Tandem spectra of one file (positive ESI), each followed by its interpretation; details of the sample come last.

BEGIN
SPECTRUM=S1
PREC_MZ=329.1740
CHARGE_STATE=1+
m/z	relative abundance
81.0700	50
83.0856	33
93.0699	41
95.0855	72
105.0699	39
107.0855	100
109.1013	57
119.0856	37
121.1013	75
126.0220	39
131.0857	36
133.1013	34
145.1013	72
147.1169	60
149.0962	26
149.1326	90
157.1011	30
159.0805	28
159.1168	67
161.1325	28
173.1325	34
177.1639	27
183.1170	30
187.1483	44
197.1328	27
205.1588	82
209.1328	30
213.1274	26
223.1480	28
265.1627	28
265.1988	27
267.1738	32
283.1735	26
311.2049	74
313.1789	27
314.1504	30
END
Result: Mass differences fit C5H8O4 to 197.1328, C6H10O4 to 183.1170. Low-mass fragments fit 173.1325 C13H17+, 161.1325 C12H17+, 159.1168 C12H15+, 157.1011 C12H13+, 149.1326 C11H17+, 147.1169 C11H15+, 145.1013 C11H13+, 133.1013 C10H13+, 131.0857 C10H11+, 119.0856 C9H11+, 109.1013 C8H13+, 107.0855 C8H11+, 105.0699 C8H9+, 95.0855 C7H11+, 93.0699 C7H9+, 83.0856 C6H11+, 81.0700 C6H9+. Eluted at 2.9 min.

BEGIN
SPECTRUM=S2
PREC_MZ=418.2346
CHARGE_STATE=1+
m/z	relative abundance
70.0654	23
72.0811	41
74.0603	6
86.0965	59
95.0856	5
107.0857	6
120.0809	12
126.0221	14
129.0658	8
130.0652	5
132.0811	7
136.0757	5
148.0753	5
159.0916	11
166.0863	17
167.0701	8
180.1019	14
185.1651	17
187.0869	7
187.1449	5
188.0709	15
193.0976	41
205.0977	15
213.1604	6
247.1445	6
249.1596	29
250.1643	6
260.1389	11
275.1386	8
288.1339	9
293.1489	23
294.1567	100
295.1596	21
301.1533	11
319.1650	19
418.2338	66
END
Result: Formula candidates: C22H32N3O5+ (score 0.09, explains 95%). Low-mass fragments fit 159.0916 C10H11N2+, 132.0811 C9H10N+, 130.0652 C9H8N+, 129.0658 C5H9N2O2+, 120.0809 C8H10N+, 107.0857 C8H11+, 95.0856 C7H11+, 86.0965 C5H12N+, 74.0603 C3H8NO+, 72.0811 C4H10N+, 70.0654 C4H8N+. Eluted at 3.0 min.

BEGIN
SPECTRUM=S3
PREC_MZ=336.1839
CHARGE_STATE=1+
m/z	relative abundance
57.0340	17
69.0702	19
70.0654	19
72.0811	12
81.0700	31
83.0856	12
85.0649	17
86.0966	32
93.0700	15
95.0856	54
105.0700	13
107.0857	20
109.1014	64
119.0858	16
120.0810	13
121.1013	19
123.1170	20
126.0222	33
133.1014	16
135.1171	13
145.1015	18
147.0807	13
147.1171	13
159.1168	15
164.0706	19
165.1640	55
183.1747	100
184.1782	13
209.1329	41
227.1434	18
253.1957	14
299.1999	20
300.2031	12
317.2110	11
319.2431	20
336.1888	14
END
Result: Formula candidates: C15H30NO5S+ (score 0.14, explains 82%); C18H27ClN3O+ (score 0.13, explains 96%). Low-mass fragments fit 165.1640 C12H21+, 159.1168 C12H15+, 147.1171 C11H15+, 145.1015 C11H13+, 135.1171 C10H15+, 133.1014 C10H13+, 123.1170 C9H15+, 120.0810 C8H10N+, 119.0858 C9H11+, 109.1014 C8H13+, 107.0857 C8H11+, 105.0700 C8H9+, 95.0856 C7H11+, 93.0700 C7H9+, 86.0966 C5H12N+, 83.0856 C6H11+, 81.0700 C6H9+, 72.0811 C4H10N+, 70.0654 C4H8N+, 69.0702 C5H9+, 57.0340 C3H5O+. Eluted at 3.0 min.

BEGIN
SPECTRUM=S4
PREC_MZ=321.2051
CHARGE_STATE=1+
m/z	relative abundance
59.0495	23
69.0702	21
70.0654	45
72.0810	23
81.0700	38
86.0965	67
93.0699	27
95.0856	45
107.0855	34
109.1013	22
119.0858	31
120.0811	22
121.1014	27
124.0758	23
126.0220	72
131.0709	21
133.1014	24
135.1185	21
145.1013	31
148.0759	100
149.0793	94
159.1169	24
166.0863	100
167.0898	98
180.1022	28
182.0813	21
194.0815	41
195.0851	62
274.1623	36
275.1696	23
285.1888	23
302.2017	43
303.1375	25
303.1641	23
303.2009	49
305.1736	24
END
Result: Low-mass fragments fit 159.1169 C12H15+, 145.1013 C11H13+, 133.1014 C10H13+, 131.0709 C6H11O3+, 120.0811 C8H10N+, 119.0858 C9H11+, 109.1013 C8H13+, 107.0855 C8H11+, 95.0856 C7H11+, 93.0699 C7H9+, 86.0965 C5H12N+, 81.0700 C6H9+, 72.0810 C4H10N+, 70.0654 C4H8N+, 69.0702 C5H9+, 59.0495 C3H7O+. Eluted at 3.0 min.

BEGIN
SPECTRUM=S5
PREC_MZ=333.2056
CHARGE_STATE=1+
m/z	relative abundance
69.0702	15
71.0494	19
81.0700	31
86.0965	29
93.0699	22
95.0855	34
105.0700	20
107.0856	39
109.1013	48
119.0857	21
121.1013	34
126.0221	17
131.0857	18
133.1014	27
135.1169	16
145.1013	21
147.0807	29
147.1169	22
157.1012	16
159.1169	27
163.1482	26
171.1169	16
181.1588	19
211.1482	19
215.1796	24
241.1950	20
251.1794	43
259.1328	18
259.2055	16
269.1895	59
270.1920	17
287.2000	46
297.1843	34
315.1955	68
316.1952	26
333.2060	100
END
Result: Mass differences fit H2O to 315.1955, 2 H2O to 297.1843, CH2O2 to 287.2000, CH2O2 + H2O to 269.1895. Low-mass fragments fit 171.1169 C13H15+, 163.1482 C12H19+, 159.1169 C12H15+, 157.1012 C12H13+, 147.1169 C11H15+, 145.1013 C11H13+, 135.1169 C10H15+, 133.1014 C10H13+, 131.0857 C10H11+, 119.0857 C9H11+, 109.1013 C8H13+, 107.0856 C8H11+, 105.0700 C8H9+, 95.0855 C7H11+, 93.0699 C7H9+, 86.0965 C5H12N+, 81.0700 C6H9+, 69.0702 C5H9+. Eluted at 3.0 min.

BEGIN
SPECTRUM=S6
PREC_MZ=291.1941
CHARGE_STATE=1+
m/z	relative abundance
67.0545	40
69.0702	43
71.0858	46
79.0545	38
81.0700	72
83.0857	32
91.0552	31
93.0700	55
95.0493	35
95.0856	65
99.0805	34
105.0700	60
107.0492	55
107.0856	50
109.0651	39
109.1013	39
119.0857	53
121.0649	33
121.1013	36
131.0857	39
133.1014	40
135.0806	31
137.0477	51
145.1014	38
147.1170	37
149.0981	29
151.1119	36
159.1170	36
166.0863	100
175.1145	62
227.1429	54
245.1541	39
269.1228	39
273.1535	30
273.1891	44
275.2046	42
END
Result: Low-mass fragments fit 159.1170 C12H15+, 147.1170 C11H15+, 145.1014 C11H13+, 133.1014 C10H13+, 131.0857 C10H11+, 119.0857 C9H11+, 109.1013 C8H13+, 107.0856 C8H11+, 105.0700 C8H9+, 95.0856 C7H11+, 93.0700 C7H9+, 91.0552 C7H7+, 83.0857 C6H11+, 81.0700 C6H9+, 79.0545 C6H7+, 71.0858 C5H11+, 69.0702 C5H9+, 67.0545 C5H7+. Eluted at 3.0 min.

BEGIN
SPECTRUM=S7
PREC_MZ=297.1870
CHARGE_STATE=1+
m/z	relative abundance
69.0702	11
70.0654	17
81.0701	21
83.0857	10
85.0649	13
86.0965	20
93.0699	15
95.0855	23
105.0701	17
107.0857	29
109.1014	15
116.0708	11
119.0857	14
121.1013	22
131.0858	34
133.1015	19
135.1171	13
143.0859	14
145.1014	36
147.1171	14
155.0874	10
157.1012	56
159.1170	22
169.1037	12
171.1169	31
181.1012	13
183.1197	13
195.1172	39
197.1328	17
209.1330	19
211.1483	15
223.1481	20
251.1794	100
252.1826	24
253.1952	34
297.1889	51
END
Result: Low-mass fragments fit 171.1169 C13H15+, 159.1170 C12H15+, 157.1012 C12H13+, 147.1171 C11H15+, 145.1014 C11H13+, 143.0859 C11H11+, 135.1171 C10H15+, 133.1015 C10H13+, 131.0858 C10H11+, 119.0857 C9H11+, 109.1014 C8H13+, 107.0857 C8H11+, 105.0701 C8H9+, 95.0855 C7H11+, 93.0699 C7H9+, 86.0965 C5H12N+, 83.0857 C6H11+, 81.0701 C6H9+, 70.0654 C4H8N+, 69.0702 C5H9+. Eluted at 3.0 min.

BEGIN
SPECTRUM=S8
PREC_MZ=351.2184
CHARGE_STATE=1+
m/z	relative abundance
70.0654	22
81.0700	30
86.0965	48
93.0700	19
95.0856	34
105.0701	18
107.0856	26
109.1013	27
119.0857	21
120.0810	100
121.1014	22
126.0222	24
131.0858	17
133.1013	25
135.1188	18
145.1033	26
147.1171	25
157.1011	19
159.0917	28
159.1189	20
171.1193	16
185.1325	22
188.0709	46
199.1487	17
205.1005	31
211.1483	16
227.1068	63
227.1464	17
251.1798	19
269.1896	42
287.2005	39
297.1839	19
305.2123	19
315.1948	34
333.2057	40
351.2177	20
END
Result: Formula candidates: C21H27N4O+ (score 0.44, explains 85%). Mass differences fit CH2O2 to 305.2123. Low-mass fragments fit 159.0917 C10H11N2+, 157.1011 C12H13+, 147.1171 C11H15+, 133.1013 C10H13+, 131.0858 C10H11+, 120.0810 C8H10N+, 119.0857 C9H11+, 109.1013 C8H13+, 107.0856 C8H11+, 105.0701 C8H9+, 95.0856 C7H11+, 93.0700 C7H9+, 86.0965 C5H12N+, 81.0700 C6H9+, 70.0654 C4H8N+. Eluted at 3.0 min.

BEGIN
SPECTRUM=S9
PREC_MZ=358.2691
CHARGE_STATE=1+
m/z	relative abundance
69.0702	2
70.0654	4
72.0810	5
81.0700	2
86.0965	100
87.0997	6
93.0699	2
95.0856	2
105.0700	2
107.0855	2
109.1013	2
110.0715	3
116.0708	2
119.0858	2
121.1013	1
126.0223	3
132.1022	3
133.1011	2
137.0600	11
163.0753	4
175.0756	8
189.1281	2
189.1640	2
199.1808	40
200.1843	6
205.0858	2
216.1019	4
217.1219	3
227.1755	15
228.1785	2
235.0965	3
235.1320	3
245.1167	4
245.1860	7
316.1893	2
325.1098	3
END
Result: Likely formula C18H35N3O4 ([M+H]+, ion C18H36N3O4+). Eluted at 3.0 min.
Chance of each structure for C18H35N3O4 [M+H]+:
  Leu-leu-leu, CC(C)CC(N)C(=O)NC(CC(C)C)C(=O)NC(CC(C)C)C(=O)O (15%)
  Ile-Ile-Ile, CCC(C)C(N)C(=O)NC(C(=O)NC(C(=O)O)C(C)CC)C(C)CC (4%)
  not listed (81%)
Assigned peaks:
  72.0810 C4H10N+
  86.0965 C5H12N+
  137.0600 C8H9O2+
  163.0753 C10H11O2+
  175.0756 C11H11O2+
  199.1808 C11H23N2O+
  227.1755 C12H23N2O2+
  245.1860 C12H25N2O3+

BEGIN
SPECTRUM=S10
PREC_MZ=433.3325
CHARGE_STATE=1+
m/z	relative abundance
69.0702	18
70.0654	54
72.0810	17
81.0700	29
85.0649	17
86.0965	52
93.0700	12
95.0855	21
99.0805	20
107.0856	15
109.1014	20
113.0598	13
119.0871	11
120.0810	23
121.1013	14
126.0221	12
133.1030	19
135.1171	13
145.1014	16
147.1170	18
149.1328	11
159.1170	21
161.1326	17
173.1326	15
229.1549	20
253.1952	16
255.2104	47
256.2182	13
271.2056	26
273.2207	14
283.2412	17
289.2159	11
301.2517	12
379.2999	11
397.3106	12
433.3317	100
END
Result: Mass differences fit 2 H2O to 397.3106, 3 H2O to 379.2999. Low-mass fragments fit 173.1326 C13H17+, 161.1326 C12H17+, 159.1170 C12H15+, 149.1328 C11H17+, 147.1170 C11H15+, 145.1014 C11H13+, 135.1171 C10H15+, 120.0810 C8H10N+, 109.1014 C8H13+, 107.0856 C8H11+, 95.0855 C7H11+, 93.0700 C7H9+, 86.0965 C5H12N+, 81.0700 C6H9+, 72.0810 C4H10N+, 70.0654 C4H8N+, 69.0702 C5H9+. Eluted at 3.0 min.

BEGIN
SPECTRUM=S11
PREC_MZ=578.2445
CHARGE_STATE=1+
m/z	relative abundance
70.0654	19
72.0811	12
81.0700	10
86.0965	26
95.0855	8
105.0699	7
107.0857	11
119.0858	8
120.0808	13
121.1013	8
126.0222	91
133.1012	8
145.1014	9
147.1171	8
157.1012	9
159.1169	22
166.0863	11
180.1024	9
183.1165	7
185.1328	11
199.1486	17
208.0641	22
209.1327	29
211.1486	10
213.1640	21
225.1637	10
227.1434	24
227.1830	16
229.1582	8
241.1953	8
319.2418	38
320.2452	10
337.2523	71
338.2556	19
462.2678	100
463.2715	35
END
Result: [M+H-H2O]+ of C26H45NO10S2; a weak lead is 3-Sulfocholyltaurine, CC(CCC(=O)NCCS(=O)(=O)O)C1CCC2C3C(O)CC4CC(OS(=O)(=O)O)CCC4(C)C3CC(O)C12C or something close to it. Eluted at 3.0 min.
Chance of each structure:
  3-Sulfocholyltaurine, CC(CCC(=O)NCCS(=O)(=O)O)C1CCC2C3C(O)CC4CC(OS(=O)(=O)O)CCC4(C)C3CC(O)C12C as [M+H-H2O]+ (20%)
  CC(CCC(=O)NCCS(=O)(=O)O)C1CCC2C3C(OS(=O)(=O)O)CC4CC(O)CCC4(C)C3CC(O)C12C as [M+H-H2O]+ (7%)
  CC(CCC(=O)NCCS(=O)(=O)O)C1CCC2C3C(O)C=C4CC(OS(=O)(=O)O)CCC4(C)C3CCC12C as [M+H]+ (6%)
  not listed (67%)
Assigned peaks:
  70.0654 C4H8N+
  72.0811 C4H10N+
  81.0700 C6H9+
  86.0965 C5H12N+
  95.0855 C7H11+
  105.0699 C8H9+
  107.0857 C8H11+
  119.0858 C9H11+
  120.0808 C8H10N+
  126.0222 C2H8NO3S+
  133.1012 C10H13+
  145.1014 C11H13+
  147.1171 C11H15+
  157.1012 C12H13+
  159.1169 C12H15+
  166.0863 C9H12NO2+
  180.1024 C10H14NO2+
  183.1165 C14H15+
  185.1328 C14H17+
  199.1486 C15H19+
  208.0641 C7H14NO4S+
  209.1327 C16H17+
  211.1486 C16H19+
  213.1640 C16H21+
  225.1637 C17H21+
  227.1434 C16H19O+
  227.1830 C14H27S+
  229.1582 C16H21O+
  241.1953 C18H25+
  319.2418 C24H31+
  337.2523 C24H33O+
  462.2678 C22H40NO9+

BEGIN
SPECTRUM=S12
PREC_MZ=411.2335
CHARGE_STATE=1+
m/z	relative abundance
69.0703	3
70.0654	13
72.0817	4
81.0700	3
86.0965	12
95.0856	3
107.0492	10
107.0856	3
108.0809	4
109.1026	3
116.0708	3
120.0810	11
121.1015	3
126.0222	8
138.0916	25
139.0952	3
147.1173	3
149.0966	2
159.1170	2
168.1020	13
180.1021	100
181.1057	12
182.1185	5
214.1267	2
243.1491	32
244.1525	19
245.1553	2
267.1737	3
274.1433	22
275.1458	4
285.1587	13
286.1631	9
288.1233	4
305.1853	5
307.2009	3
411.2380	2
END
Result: Low-mass fragments fit 120.0810 C8H10N+, 86.0965 C5H12N+, 70.0654 C4H8N+. Eluted at 3.0 min.

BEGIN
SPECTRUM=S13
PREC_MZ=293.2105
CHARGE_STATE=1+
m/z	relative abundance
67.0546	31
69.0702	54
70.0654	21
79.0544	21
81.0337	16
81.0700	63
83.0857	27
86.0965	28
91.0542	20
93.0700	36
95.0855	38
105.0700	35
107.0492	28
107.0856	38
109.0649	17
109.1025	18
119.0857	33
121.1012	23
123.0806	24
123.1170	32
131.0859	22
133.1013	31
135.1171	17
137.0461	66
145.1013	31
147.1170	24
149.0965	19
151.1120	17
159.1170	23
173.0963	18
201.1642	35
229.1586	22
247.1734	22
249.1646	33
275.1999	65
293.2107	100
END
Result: Mass differences fit H2O to 275.1999. Low-mass fragments fit 159.1170 C12H15+, 149.0965 C10H13O+, 147.1170 C11H15+, 145.1013 C11H13+, 135.1171 C10H15+, 133.1013 C10H13+, 131.0859 C10H11+, 123.1170 C9H15+, 119.0857 C9H11+, 107.0856 C8H11+, 105.0700 C8H9+, 95.0855 C7H11+, 93.0700 C7H9+, 91.0542 C7H7+, 86.0965 C5H12N+, 83.0857 C6H11+, 81.0700 C6H9+, 79.0544 C6H7+, 70.0654 C4H8N+, 69.0702 C5H9+, 67.0546 C5H7+. Eluted at 3.0 min.

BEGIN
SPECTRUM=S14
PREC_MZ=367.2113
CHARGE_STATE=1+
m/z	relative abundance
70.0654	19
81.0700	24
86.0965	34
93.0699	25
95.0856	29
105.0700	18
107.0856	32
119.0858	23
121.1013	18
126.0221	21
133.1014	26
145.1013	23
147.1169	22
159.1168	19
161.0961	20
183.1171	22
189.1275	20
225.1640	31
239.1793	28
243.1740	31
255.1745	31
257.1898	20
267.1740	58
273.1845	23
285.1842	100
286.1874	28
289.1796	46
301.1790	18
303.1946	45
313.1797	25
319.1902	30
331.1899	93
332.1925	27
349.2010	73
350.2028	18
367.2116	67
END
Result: Mass differences fit H2O to 349.2010, 2 H2O to 331.1899, 3 H2O to 313.1797, CH2O2 + H2O to 303.1946. Low-mass fragments fit 159.1168 C12H15+, 147.1169 C11H15+, 145.1013 C11H13+, 133.1014 C10H13+, 119.0858 C9H11+, 107.0856 C8H11+, 105.0700 C8H9+, 95.0856 C7H11+, 93.0699 C7H9+, 86.0965 C5H12N+, 81.0700 C6H9+, 70.0654 C4H8N+. Eluted at 2.9 min.

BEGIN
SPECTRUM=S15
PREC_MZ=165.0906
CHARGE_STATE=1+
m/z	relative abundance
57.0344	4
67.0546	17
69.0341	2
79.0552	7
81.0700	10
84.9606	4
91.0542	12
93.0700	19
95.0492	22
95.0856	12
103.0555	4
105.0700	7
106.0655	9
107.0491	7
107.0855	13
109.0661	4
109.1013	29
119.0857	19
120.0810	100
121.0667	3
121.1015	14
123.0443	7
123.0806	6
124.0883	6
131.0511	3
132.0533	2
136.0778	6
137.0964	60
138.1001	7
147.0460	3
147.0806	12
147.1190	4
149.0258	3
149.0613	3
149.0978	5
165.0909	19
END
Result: Mass differences fit H2O to 147.0806, CO to 137.0964, CH2O2 to 119.0857. Low-mass fragments fit 120.0810 C8H10N+, 119.0857 C9H11+, 109.1013 C8H13+, 107.0855 C8H11+, 106.0655 C7H8N+, 105.0700 C8H9+, 95.0856 C7H11+, 93.0700 C7H9+, 91.0542 C7H7+, 81.0700 C6H9+, 79.0552 C6H7+, 67.0546 C5H7+. Eluted at 3.0 min.

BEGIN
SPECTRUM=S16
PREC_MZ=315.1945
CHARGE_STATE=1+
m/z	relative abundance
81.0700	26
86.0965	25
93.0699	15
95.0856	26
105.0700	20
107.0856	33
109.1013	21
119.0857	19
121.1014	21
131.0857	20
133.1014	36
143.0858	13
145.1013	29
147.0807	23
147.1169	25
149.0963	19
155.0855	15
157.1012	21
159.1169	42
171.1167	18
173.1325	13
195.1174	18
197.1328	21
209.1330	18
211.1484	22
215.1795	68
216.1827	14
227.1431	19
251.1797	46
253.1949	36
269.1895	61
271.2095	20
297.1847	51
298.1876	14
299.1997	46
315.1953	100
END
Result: Mass differences fit H2O to 297.1847, CH2O2 to 269.1895, CH2O2 + H2O to 251.1797. Low-mass fragments fit 173.1325 C13H17+, 171.1167 C13H15+, 159.1169 C12H15+, 157.1012 C12H13+, 155.0855 C12H11+, 147.1169 C11H15+, 145.1013 C11H13+, 143.0858 C11H11+, 133.1014 C10H13+, 131.0857 C10H11+, 119.0857 C9H11+, 109.1013 C8H13+, 107.0856 C8H11+, 105.0700 C8H9+, 95.0856 C7H11+, 93.0699 C7H9+, 86.0965 C5H12N+, 81.0700 C6H9+. Eluted at 3.0 min.

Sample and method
Organism or sample type: Mus musculus
MS platform: Q-Exactive
Preparation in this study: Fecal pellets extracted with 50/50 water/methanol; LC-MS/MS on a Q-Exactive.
This injection: material: feces; time: collection 11; genotype: LDLR knockout; treatment: room air control; setting: On counter; extract: 50/50 water/methanol; dose: 8 weeks; medium: high-fat diet; cage: 3; latitude and longitude as deposited: 32.84 N, 117.26 W
Study: Mouse Fecal Metabolites
MassIVE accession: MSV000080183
